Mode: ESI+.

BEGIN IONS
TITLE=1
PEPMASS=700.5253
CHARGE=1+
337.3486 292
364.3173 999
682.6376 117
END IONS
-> Ion formula probably C39H75NO7P+. This scan alone may not settle the call. Much of the strong signal is not assigned to this ion. RT = 55.6 min

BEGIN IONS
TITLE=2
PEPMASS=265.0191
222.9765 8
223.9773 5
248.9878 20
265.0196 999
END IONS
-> Reads as inorganic or metal-containing ion. Confidence 0.80. RT = 55.6 min

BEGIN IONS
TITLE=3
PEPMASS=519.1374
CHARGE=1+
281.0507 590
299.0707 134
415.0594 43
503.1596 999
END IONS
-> Reads as siloxane background ion. This scan alone may not settle the call. Confidence 0.93. RT = 55.6 min

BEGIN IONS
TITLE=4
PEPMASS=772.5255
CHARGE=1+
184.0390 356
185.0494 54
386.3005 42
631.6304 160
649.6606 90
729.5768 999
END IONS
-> Ion formula probably C43H76NNaO7P+. This scan alone may not settle the call. Much of the strong signal is not assigned to this ion. RT = 55.8 min

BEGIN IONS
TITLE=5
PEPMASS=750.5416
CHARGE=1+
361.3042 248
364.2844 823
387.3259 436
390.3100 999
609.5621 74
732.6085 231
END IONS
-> Ion formula probably C43H77NO7P+. This scan alone may not settle the call. RT = 55.9 min

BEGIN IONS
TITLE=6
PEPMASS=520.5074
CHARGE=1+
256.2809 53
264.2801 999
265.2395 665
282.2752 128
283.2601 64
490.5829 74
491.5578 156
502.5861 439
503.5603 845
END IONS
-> A weak lead: Cer 34:1;O2, C34H67NO3, [M+H-H2O]+. Confidence 0.55. RT = 55.9 min

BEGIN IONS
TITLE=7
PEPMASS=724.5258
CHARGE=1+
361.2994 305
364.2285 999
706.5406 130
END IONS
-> Ion formula probably C41H75NO7P+. This scan alone may not settle the call. RT = 55.9 min

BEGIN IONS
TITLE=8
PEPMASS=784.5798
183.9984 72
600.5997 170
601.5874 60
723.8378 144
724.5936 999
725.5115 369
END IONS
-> Ion formula probably C44H83NO8P+. This scan alone may not settle the call. RT = 56.0 min

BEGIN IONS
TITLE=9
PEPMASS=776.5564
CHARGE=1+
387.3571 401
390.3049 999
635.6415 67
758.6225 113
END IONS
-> Ion formula probably C45H79NO7P+. This scan alone may not settle the call. Confidence 0.70. RT = 56.0 min

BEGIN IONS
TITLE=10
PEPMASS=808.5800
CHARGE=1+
146.9817 999 C2H5NaO4P+
184.0733 228
265.2523 55 C18H33O+
467.2534 88 C23H41NaO6P+
603.5344 510
625.5162 830
749.5087 191 C41H75NaO8P+ (loss of C3H9N)
808.5832 69 precursor
END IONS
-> A weak lead: PC 36:2, C44H84NO8P, [M+Na]+. This scan alone may not settle the call. Confidence 0.64. RT = 56.0 min

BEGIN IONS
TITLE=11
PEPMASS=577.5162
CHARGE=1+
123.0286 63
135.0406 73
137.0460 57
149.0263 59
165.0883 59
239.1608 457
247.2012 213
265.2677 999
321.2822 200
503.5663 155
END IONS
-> The ion is C37H69O4+. This scan alone may not settle the call. Much of the strong signal is not assigned to this ion. RT = 56.0 min

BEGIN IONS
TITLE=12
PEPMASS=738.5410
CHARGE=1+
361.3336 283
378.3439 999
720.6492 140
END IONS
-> The ion is C42H77NO7P+. This scan alone may not settle the call. RT = 56.3 min

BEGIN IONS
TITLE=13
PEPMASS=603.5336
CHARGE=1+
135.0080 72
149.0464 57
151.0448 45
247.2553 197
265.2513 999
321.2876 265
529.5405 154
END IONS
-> Ion formula probably C39H71O4+. RT = 56.4 min

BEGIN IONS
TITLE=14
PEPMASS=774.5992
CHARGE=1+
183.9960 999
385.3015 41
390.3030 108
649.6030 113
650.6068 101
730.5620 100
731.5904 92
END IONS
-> Ion formula probably C43H85NO8P+. This scan alone may not settle the call. RT = 56.5 min

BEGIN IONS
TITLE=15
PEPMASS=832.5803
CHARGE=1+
95.0853 60 C7H11+
124.9997 44
146.9818 999 C2H5NaO4P+
184.0734 550
341.3050 151 C21H41O3+
489.2375 90 C25H39NaO6P+
627.5338 96
649.5170 514
END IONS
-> Ion C46H84NNaO8P+, likely [M+Na]+ of C46H84NO8P; structure open. Confidence 0.73. RT = 56.5 min

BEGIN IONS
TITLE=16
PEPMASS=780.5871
183.9883 812
526.3740 93
637.6669 57
638.6583 238
639.5950 999 C43H77NO2+•
720.5681 42 C43H79NO5P+ (loss of C2H4O2)
721.5553 311 C43H78O6P+ (loss of C2H5NO)
END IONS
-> Ion formula probably C45H83NO7P+. Likely class: Glycerophospholipids. Confidence 0.79. RT = 56.5 min

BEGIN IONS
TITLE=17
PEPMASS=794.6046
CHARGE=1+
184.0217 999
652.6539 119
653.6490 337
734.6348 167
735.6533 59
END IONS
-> Ion formula probably C46H85NO7P+. This scan alone may not settle the call. Much of the strong signal is not assigned to this ion. RT = 56.6 min

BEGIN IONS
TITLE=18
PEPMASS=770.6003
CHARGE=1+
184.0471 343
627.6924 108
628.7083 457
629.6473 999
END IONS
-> Ion formula probably C44H85NO7P+. RT = 56.8 min

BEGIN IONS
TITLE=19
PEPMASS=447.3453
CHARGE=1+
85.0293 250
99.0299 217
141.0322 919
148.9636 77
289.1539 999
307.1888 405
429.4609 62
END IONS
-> Ion formula probably C28H47O4+. This scan alone may not settle the call. RT = 57.0 min

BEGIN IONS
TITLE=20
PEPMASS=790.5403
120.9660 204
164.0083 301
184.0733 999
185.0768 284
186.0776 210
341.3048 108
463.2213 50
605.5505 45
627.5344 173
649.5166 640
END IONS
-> Ion formula probably C45H77NO8P+. RT = 57.0 min

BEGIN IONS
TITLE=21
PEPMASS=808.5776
146.9819 420 C2H5NaO4P+
184.0735 999
603.5350 235 C39H71O4+
625.5168 678
749.5092 351 C41H75NaO8P+ (loss of C3H9N)
808.5842 187 precursor
END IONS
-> Ion formula probably C44H84NNaO8P+. This scan alone may not settle the call. Confidence 0.57. RT = 57.1 min

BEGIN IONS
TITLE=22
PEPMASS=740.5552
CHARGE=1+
95.0852 61 C7H11+
109.1010 42 C8H13+
121.1010 54 C9H13+
135.1169 44 C10H15+
146.9818 999 C2H5NaO4P+
279.2681 383 C19H35O+
535.5083 288 C35H67O3+
557.4907 153
681.4824 950 C37H71NaO7P+ (loss of C3H9N)
740.5567 137 precursor
END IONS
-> Ion C40H80NNaO7P+, likely [M+Na]+ of C40H80NO7P; structure open. Confidence 0.88. RT = 57.2 min

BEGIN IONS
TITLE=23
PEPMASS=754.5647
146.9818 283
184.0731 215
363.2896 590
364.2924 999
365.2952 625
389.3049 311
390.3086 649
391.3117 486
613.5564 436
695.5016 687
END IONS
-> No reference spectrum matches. No confident formula. RT = 57.2 min

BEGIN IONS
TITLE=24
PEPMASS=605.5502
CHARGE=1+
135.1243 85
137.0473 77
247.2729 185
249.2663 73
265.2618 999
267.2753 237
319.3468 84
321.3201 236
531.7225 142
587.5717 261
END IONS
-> The ion is C39H73O4+. This scan alone may not settle the call. Much of the strong signal is not assigned to this ion. RT = 57.2 min

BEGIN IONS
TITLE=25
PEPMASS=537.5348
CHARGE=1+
281.2956 237 C18H37N2+
282.2792 999 C18H36NO+
283.2823 98
299.3059 411 C18H39N2O+
300.3091 40
END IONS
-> Tentatively N-[2-(hexadecanoylamino)ethyl]hexadecanamide, CCCCCCCCCCCCCCCC(=O)NCCNC(=O)CCCCCCCCCCCCCCC or a related isomer (C34H68N2O2, [M+H]+). Confidence 0.68. RT = 57.3 min.
Candidates for C34H68N2O2 [M+H]+, with the chance of each: N-[2-(hexadecanoylamino)ethyl]hexadecanamide, CCCCCCCCCCCCCCCC(=O)NCCNC(=O)CCCCCCCCCCCCCCC, p=68%; not listed, p=32%

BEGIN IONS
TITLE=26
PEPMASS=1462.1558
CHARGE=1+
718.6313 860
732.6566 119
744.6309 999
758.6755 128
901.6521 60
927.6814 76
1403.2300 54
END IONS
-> Ion formula probably C80H164N2NaO14P2+. This ion alone may not settle the call. Much of the strong signal is not assigned to this ion. RT = 57.4 min

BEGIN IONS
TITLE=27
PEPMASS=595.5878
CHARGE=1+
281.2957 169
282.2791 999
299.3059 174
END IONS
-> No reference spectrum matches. Ranked ion formulas (unconfirmed): C36H75N4O2+ (65% of fragment height). RT = 57.4 min

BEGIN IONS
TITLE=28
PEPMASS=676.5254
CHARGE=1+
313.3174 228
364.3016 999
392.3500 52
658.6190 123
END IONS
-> The ion is C37H75NO7P+. This scan alone may not settle the call. RT = 57.4 min

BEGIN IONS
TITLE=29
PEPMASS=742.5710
146.9817 999 C2H5NaO4P+
184.0733 562
239.2370 42 C16H31O+
537.5236 738 C35H69O3+
559.5057 235 C35H68NaO3+ (loss of C5H14NO4P)
683.4979 914 C37H73NaO7P+ (loss of C3H9N)
742.5728 65 precursor
END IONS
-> Ion formula probably C40H82NNaO7P+. Confidence 0.71. RT = 57.5 min

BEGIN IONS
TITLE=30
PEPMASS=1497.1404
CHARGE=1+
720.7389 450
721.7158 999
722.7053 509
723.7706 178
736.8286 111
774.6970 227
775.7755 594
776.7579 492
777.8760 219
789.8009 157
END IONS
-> Ion formula probably C82H164NO17P2+. This scan alone may not settle the call. Much of the strong signal is not assigned to this ion. RT = 57.5 min

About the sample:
Source: Homo sapiens
Acquired on: LTQ Orbitrap Velos
Treatment: MERS-CoV expressing RFP infection
Material: Calu-3 2B4 cells
Method: lipidomics, positive mode
Time: 12 hours
Study: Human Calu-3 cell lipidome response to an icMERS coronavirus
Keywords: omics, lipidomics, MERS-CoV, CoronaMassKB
